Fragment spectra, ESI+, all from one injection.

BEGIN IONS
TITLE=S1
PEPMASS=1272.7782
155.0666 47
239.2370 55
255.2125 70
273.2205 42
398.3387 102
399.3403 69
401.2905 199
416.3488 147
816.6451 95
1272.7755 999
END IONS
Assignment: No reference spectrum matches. No formula scored well. Retention time: 476 s.

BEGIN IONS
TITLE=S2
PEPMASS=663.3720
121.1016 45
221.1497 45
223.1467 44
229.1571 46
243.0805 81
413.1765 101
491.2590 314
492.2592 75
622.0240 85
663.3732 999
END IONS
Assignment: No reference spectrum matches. No formula scored well. Low-mass fragments fit 121.1016 C9H13+. Retention time: 478 s.

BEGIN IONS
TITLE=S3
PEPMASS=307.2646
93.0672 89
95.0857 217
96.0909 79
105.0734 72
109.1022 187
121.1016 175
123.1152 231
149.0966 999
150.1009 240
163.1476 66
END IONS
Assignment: Ion formula probably C20H35O2+. A better scan would help confirm this. Confidence 0.87. Retention time: 483 s.
Assigned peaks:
163.1476 = C12H19+ loss of C8H16O2
149.0966 = C10H13O+ loss of C10H22O
121.1016 = C9H13+ loss of C11H22O2
109.1022 = C8H13+ loss of C12H22O2
95.0857 = C7H11+

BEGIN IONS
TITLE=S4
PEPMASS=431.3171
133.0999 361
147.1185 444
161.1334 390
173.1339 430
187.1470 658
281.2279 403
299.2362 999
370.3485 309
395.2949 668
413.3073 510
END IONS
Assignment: Composition C27H43O4+; not identified further. A better scan would help confirm this. Retention time: 489 s.

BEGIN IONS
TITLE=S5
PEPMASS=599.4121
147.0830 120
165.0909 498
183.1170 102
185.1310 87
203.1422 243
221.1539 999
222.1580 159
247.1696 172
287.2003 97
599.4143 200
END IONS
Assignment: Ion formula probably C40H55O4+. Likely class: Prenol lipids. Confidence 0.76. Retention time: 490 s.
Assigned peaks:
599.4143 = C40H55O4+ (precursor)
287.2003 = C19H27O2+
247.1696 = C16H23O2+
221.1539 = C14H21O2+
183.1170 = C14H15+
165.0909 = C10H13O2+

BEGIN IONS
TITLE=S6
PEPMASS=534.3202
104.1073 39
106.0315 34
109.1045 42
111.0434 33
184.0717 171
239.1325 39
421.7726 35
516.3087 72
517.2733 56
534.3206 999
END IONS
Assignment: Composition C26H49NO8P+; not identified further. A better scan would help confirm this. Retention time: 493 s.

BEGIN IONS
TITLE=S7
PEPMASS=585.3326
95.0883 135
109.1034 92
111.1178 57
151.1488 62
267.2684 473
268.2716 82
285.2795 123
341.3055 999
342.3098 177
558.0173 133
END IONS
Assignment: A weak lead: SQMG 18:0, C27H52O11S, [M+H]+. A better scan would help confirm this. Confidence 0.69. Retention time: 494 s.
Assigned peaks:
341.3055 = C21H41O3+
285.2795 = C18H37O2+
267.2684 = C18H35O+
151.1488 = C11H19+
111.1178 = C8H15+

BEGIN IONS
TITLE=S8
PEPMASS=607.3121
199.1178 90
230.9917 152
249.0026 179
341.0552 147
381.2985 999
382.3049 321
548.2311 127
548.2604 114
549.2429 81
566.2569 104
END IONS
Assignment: A weak lead: SQMG 18:0, C27H52O11S, [M+Na]+. A better scan would help confirm this. Confidence 0.66. Retention time: 495 s.
Assigned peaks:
341.0552 = C11H17O10S+

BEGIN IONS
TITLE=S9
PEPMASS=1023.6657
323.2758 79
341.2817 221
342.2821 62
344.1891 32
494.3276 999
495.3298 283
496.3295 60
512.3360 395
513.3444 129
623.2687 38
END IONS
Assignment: Ion formula probably C62H91N2O10+. Likely class: Steroids and steroid derivatives. Confidence 0.90. Retention time: 495 s.
Assigned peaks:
513.3444 = C28H49O8+
512.3360 = C31H46NO5+
494.3276 = C31H44NO4+
341.2817 = C19H37N2O3+

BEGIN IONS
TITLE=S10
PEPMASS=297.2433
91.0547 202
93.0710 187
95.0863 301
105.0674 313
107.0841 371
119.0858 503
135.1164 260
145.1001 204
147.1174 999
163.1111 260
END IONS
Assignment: C18H33O3+; most likely C18H32O3 as [M+H]+. No structure assigned. Confidence 0.78. Retention time: 496 s.
Assigned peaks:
163.1111 = C11H15O+ loss of C7H18O2
147.1174 = C11H15+ loss of C7H18O3
135.1164 = C10H15+ loss of C8H18O3
119.0858 = C9H11+ loss of C9H22O3
95.0863 = C7H11+
91.0547 = C7H7+

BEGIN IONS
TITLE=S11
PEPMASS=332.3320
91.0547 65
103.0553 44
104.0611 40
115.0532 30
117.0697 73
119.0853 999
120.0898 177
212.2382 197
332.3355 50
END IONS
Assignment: Tentatively dodecyl-[(4-ethylphenyl)methyl]-dimethylazanium, CCCCCCCCCCCC[N+](C)(C)Cc1ccc(CC)cc1 or a related isomer (C23H42N, [M]+). Likely class: Benzene and substituted derivatives. A better scan would help confirm this. Confidence 0.67. Retention time: 497 s.
Possible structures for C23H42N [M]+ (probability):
0.67 dodecyl-[(4-ethylphenyl)methyl]-dimethylazanium, CCCCCCCCCCCC[N+](C)(C)Cc1ccc(CC)cc1
0.33 not listed
Assigned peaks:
212.2382 = C14H30N+ loss of C9H12
119.0853 = C9H11+
117.0697 = C9H9+
103.0553 = C8H7+
91.0547 = C7H7+

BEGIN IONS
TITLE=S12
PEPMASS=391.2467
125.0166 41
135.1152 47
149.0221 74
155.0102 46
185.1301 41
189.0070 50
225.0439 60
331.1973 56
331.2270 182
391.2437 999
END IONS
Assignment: Ion formula probably C21H36NaO5+. Retention time: 503 s.

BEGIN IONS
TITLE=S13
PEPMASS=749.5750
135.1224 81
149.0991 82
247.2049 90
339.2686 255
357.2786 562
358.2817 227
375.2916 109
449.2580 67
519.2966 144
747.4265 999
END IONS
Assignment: Ion formula probably C48H77O6+. Retention time: 506 s.

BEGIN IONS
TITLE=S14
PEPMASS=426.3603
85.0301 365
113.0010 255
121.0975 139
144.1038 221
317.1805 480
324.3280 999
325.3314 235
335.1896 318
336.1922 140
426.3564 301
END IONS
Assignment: Ion formula probably C25H48NO4+. Some main peaks are unassigned, so the spectrum may be mixed. Retention time: 512 s.

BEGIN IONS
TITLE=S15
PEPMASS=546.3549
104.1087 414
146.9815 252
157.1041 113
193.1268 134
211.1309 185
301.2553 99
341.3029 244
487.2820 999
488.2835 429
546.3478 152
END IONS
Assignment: Likely the lipid LPC 18:0 (C26H54NO7P, [M+Na]+). Confidence 0.72. Retention time: 512 s.
Assigned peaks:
546.3478 = C26H54NNaO7P+ (precursor)
487.2820 = C23H45NaO7P+ loss of C3H9N
211.1309 = C10H20NaO3+
146.9815 = C2H5NaO4P+

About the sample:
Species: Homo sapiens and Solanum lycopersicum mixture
Mass spectrometer: maXis
Serum percent: 0
Extract: 70/30 methanol/water, SPE Oasis HLB
Material: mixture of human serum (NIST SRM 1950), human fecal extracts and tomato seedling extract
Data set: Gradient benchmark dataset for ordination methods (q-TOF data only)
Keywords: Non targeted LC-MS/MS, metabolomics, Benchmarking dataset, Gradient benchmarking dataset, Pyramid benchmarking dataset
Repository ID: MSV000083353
